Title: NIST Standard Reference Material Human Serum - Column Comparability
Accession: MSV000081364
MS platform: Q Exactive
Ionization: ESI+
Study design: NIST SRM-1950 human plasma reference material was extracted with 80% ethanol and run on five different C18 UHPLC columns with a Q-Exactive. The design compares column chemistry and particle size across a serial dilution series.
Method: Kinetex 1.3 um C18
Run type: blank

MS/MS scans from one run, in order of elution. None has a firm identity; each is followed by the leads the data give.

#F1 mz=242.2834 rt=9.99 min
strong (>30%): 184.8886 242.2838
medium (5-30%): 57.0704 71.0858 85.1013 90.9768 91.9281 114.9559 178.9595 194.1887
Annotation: Composition C16H36N+; not identified further.

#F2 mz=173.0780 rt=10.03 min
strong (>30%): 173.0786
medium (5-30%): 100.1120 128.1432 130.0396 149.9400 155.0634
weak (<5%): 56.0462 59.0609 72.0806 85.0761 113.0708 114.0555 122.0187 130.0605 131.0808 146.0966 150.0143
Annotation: Ion formula probably C6H14NaO4+. Another ion of the same compound would help confirm this.

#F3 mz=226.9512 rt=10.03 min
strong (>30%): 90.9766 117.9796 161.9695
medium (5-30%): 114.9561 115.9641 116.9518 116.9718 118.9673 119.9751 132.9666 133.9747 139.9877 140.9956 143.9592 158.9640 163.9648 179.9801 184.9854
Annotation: Reads as inorganic or metal-containing ion. Estimated probability 0.80.

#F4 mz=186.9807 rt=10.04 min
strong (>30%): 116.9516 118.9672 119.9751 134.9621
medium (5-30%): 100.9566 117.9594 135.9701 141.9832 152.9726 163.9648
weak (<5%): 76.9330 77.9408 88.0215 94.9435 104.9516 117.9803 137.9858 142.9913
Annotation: Reads as inorganic or metal-containing ion. Estimated probability 0.80.

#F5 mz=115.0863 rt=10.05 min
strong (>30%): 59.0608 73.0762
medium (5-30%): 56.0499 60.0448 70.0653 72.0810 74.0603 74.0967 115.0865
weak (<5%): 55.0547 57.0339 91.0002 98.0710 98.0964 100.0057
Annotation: C5H11N2O+; most likely C5H10N2O as [M+H]+. No structure assigned. Estimated probability 0.89.
Possible structures for C5H10N2O [M+H]+ (probability): N-(1-aminopropylidene)acetamide, CCC(N)=NC(C)=O (12%); N-ethanimidoyl-N-methylacetamide, CC(=N)N(C)C(C)=O (5%); not listed (83%)
Peak assignments: 56.0499: C3H6N+; 57.0339: C3H5O+; 59.0608: C2H7N2+; 60.0448: C2H6NO+; 70.0653: C4H8N+; 72.0810: C4H10N+; 73.0762: C3H9N2+; 74.0603: C3H8NO+; 115.0865: C5H11N2O+ precursor

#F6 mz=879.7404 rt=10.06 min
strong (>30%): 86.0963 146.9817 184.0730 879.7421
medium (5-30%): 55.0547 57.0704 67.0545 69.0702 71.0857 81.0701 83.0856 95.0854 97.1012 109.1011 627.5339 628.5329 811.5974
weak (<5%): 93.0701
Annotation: Not annotated.

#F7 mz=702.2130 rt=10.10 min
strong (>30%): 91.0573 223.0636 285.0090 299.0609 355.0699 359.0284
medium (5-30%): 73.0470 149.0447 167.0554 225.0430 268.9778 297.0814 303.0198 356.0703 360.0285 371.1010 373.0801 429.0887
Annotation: Reads as siloxane background ion. Estimated probability 0.95.

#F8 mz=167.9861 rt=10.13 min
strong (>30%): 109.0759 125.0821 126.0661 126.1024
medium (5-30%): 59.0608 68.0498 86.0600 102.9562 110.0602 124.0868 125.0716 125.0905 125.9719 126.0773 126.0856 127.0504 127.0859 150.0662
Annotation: Unassigned.

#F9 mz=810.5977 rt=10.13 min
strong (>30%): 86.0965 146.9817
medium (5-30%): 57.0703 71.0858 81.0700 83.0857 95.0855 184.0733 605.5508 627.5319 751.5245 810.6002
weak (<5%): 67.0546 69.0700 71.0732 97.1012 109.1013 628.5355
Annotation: Composition C46H85NO8P+; not identified further. A better scan would help confirm this. Much of the strong signal is not assigned to this ion.

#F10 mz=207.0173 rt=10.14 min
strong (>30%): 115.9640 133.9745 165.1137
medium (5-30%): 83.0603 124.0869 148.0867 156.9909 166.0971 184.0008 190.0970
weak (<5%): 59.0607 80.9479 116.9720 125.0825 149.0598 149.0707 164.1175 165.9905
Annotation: Unassigned.

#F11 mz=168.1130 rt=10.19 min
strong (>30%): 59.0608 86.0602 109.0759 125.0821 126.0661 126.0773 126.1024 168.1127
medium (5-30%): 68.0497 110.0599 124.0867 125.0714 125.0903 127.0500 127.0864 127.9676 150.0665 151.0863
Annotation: Composition C8H14N3O+; not identified further. Estimated probability 0.96.
Peak assignments: 59.0608: C2H7N2+; 68.0497: C4H6N+; 86.0602: C4H8NO+; 109.0759: C6H9N2+; 110.0599: C6H8NO+; 124.0867: C6H10N3+; 125.0714: C6H9N2O+; 126.0661: C5H8N3O+; 126.1024: C6H12N3+; 127.0864: C6H11N2O+; 151.0863: C8H11N2O+; 168.1127: C8H14N3O+ precursor

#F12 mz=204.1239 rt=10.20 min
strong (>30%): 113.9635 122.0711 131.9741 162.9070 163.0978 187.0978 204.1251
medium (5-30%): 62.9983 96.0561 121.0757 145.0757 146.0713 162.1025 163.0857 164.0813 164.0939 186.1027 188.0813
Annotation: Composition C10H14N5+; not identified further. Estimated probability 0.96.
Peak assignments: 96.0561: C4H6N3+; 121.0757: C7H9N2+; 122.0711: C6H8N3+; 145.0757: C9H9N2+; 146.0713: C8H8N3+; 162.1025: C9H12N3+; 163.0857: C7H9N5+•; 163.0978: C8H11N4+; 164.0939: C7H10N5+; 187.0978: C10H11N4+; 204.1251: C10H14N5+ precursor

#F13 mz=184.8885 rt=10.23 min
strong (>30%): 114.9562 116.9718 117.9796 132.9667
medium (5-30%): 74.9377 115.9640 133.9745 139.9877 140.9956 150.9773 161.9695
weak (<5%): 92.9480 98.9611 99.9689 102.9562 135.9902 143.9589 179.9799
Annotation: Reads as inorganic or metal-containing ion. Estimated probability 0.80.

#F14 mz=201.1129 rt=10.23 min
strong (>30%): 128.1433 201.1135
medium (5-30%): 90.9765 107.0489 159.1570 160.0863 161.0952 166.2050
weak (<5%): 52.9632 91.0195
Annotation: Ion formula probably C11H13N4+. The call may need more than this one scan.

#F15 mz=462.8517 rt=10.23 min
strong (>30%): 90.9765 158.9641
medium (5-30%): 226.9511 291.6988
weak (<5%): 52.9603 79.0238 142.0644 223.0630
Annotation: Reads as salt cluster ion (C4H8O10Cl2Na6K+). Estimated probability 0.87.

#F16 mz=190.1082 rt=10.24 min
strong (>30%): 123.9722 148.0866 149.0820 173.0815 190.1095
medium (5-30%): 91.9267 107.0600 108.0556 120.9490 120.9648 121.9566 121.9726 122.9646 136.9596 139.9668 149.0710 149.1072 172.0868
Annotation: Composition C9H12N5+; not identified further. A better scan would help confirm this.

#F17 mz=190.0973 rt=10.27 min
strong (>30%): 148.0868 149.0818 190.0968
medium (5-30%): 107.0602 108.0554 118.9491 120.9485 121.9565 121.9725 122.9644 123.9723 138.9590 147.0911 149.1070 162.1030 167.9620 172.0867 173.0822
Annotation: C10H12N3O+; most likely C10H11N3O as [M+H]+. No structure assigned.

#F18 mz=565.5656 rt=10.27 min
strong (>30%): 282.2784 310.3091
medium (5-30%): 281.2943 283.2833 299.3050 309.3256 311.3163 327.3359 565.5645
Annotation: [M+H]+ of C36H72N2O2; probably N-[2-(hexadecanoylamino)ethyl]octadecanamide, CCCCCCCCCCCCCCCCCC(=O)NCCNC(=O)CCCCCCCCCCCCCCC or a near isomer. Estimated probability 0.73.
Possible structures for C36H72N2O2 [M+H]+ (probability): N-[2-(hexadecanoylamino)ethyl]octadecanamide, CCCCCCCCCCCCCCCCCC(=O)NCCNC(=O)CCCCCCCCCCCCCCC (73%); not listed (27%)
Peak assignments: 281.2943: C18H37N2+; 282.2784: C18H36NO+; 299.3050: C18H39N2O+; 309.3256: C20H41N2+; 310.3091: C20H40NO+; 327.3359: C20H43N2O+; 565.5645: C36H73N2O2+ precursor

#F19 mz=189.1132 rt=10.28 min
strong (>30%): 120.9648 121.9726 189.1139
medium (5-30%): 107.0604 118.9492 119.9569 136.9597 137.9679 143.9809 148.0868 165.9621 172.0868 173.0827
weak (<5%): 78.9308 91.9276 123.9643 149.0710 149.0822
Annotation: Reads as inorganic or metal-containing ion. Estimated probability 0.80.

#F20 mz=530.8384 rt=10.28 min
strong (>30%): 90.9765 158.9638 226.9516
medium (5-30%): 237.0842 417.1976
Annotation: Reads as salt cluster ion (C5H9O12Cl2Na7K+). Estimated probability 0.85.

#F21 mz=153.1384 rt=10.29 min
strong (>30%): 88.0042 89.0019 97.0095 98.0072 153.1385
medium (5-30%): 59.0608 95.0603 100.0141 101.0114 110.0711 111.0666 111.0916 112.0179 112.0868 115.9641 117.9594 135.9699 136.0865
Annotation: Ion formula probably C9H17N2+. The call may need more than this one scan. Much of the strong signal is not assigned to this ion.

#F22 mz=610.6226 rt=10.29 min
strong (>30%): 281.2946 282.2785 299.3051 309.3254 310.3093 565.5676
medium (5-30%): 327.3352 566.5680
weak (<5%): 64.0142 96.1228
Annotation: Ranked ion formulas (unconfirmed): C38H80N3O2+, score 0.68. Top candidate: [M+H]+ of C38H79N3O2. Under C38H80N3O2+: fragment formulas: 565.5676 C36H73N2O2+, 327.3352 C20H43N2O+, 310.3093 C20H40NO+, 309.3254 C20H41N2+, 299.3051 C18H39N2O+, 282.2785 C18H36NO+, 281.2946 C18H37N2+. Neutral losses: C2H7N to 565.5676.

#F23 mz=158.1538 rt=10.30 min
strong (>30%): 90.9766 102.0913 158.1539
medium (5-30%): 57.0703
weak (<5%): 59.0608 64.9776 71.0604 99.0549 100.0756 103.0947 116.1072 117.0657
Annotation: C9H20NO+; most likely C9H19NO as [M+H]+. No structure assigned. Estimated probability 0.77.
Peak assignments: 57.0703: C4H9+; 102.0913: C5H12NO+; 158.1539: C9H20NO+ precursor

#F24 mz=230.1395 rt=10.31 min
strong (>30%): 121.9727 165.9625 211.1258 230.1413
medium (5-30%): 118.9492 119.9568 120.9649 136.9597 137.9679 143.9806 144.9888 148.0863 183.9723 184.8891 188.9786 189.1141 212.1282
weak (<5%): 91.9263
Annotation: Ion formula probably C12H16N5+. Another ion of the same compound would help confirm this. Much of the strong signal is not assigned to this ion.

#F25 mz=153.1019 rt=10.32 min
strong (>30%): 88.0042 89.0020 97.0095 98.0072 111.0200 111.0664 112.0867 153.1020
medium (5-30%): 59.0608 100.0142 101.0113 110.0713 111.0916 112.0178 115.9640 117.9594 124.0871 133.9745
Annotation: Neutral losses: C2H2O to 111.0916.
